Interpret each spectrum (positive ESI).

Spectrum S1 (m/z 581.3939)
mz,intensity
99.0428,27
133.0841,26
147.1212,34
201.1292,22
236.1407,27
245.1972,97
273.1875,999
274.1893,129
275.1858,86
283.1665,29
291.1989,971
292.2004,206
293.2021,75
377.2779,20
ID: Ion formula probably C30H61O6S2+. Confidence 0.84. tR 4.7 min.
Assigned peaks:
- 273.1875 C15H29O2S+
- 291.1989 C15H31O3S+

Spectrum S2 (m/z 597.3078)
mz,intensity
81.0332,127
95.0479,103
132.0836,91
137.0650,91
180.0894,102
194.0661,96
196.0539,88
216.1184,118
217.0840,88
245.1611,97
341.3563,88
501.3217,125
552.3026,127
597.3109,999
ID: No formula scored well. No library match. tR 3.2 min.

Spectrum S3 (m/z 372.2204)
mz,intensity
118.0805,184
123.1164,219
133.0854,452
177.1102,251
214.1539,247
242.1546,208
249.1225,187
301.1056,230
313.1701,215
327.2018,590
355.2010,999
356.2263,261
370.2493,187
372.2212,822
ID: The ion is C15H34NO9+. This scan alone may not settle the call. Some main peaks are unassigned, so the spectrum may be mixed. tR 2.6 min.

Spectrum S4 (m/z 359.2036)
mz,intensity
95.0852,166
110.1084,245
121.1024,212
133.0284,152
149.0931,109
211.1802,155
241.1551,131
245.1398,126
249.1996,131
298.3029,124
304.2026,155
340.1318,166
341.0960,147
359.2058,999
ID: Low-mass fragments fit 121.1024 C9H13+, 95.0852 C7H11+. No formula scored well. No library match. tR 4.1 min.

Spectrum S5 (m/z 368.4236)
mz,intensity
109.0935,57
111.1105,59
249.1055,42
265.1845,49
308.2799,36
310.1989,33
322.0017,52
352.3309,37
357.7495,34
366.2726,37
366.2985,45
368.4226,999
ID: Ion formula probably C25H54N+. tR 7.9 min.

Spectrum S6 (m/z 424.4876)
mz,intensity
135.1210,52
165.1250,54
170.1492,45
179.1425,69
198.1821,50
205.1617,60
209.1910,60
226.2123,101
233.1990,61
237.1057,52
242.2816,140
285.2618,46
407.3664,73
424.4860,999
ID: Ion formula probably C29H62N+. tR 8.4 min.

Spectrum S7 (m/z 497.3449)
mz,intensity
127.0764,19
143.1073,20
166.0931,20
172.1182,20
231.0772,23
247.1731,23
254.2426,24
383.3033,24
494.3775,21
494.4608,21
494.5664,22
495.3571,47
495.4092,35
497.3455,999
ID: Low-mass fragments fit 172.1182 C6H14N5O+, 143.1073 C8H15O2+, 127.0764 C7H11O2+. No formula scored well. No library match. tR 8.1 min.

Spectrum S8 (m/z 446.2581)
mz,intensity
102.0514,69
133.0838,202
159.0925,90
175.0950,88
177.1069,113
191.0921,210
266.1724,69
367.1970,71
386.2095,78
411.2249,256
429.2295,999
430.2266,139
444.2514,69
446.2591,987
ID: Ion formula probably C18H40NO11+. This ion alone may not settle the call. Confidence 0.60. tR 2.6 min.
Assigned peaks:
- 175.0950 C8H15O4+
- 191.0921 C8H15O5+
- 367.1970 C16H31O9+ loss of C2H9NO2
- 411.2249 C18H35O10+ loss of H2O + NH3
- 429.2295 C18H37O11+ loss of NH3
- 430.2266 C17H36NO11+ loss of CH4
- 446.2591 precursor

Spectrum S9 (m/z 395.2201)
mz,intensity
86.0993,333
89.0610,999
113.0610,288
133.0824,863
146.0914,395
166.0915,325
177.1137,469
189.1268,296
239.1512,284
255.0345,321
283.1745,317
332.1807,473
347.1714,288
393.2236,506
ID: Low-mass fragments fit 146.0914 C5H12N3O2+. No formula scored well. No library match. tR 3.2 min.

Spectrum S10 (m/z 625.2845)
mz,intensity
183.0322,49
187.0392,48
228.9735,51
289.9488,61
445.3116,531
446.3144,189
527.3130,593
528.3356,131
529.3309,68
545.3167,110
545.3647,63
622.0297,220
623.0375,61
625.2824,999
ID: Mass differences fit HPO3 to 545.3167. No formula scored well. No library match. tR 5.1 min.

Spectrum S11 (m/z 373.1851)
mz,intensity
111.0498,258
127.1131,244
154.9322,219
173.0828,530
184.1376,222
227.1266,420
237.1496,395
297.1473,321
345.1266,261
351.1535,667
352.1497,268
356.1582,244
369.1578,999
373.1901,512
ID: Mass differences fit NH3 to 356.1582, C6H10O4 to 227.1266. No formula scored well. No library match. tR 4.6 min.

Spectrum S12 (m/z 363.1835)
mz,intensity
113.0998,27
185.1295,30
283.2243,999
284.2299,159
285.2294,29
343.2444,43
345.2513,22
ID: Likely formula C15H32O6S ([M+Na]+, ion C15H32NaO6S+). Confidence 0.84. tR 5.2 min.
Candidates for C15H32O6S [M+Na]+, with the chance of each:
- 2-(2-undecoxyethoxy)ethyl hydrogen sulfate, CCCCCCCCCCCOCCOCCOS(=O)(=O)O: 25%
- (3-dodecoxy-2-hydroxypropyl) hydrogen sulfate, CCCCCCCCCCCCOCC(O)COS(=O)(=O)O: 12%
- (2-dodecoxy-3-hydroxypropyl) hydrogen sulfate, CCCCCCCCCCCCOC(CO)COS(=O)(=O)O: 4%
- 2,3-dihydroxypentadecyl hydrogen sulfate, CCCCCCCCCCCCC(O)C(O)COS(=O)(=O)O: 3%
- none of these: 56%
Assigned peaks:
- 283.2243 C15H32NaO3+ loss of SO3

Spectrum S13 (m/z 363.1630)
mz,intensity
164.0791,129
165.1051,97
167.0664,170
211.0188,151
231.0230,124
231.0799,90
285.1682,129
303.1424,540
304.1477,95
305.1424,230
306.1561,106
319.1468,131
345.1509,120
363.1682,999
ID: Mass differences fit H2O to 345.1509, C2H4O2 to 303.1424. No formula scored well. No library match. tR 1.9 min.

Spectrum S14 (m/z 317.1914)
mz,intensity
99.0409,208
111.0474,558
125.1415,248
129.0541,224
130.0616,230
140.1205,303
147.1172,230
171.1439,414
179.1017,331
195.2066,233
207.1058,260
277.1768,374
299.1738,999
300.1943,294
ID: Low-mass fragments fit 147.1172 C11H15+. No formula scored well. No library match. tR 4.6 min.

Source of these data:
Sample origin: Homo sapiens
MS platform: maXis
Preparation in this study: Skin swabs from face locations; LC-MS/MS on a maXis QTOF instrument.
Time: day 14, 4 hours after use
Treatment: Colgate facial cleanser
Material: facial skin swab
Data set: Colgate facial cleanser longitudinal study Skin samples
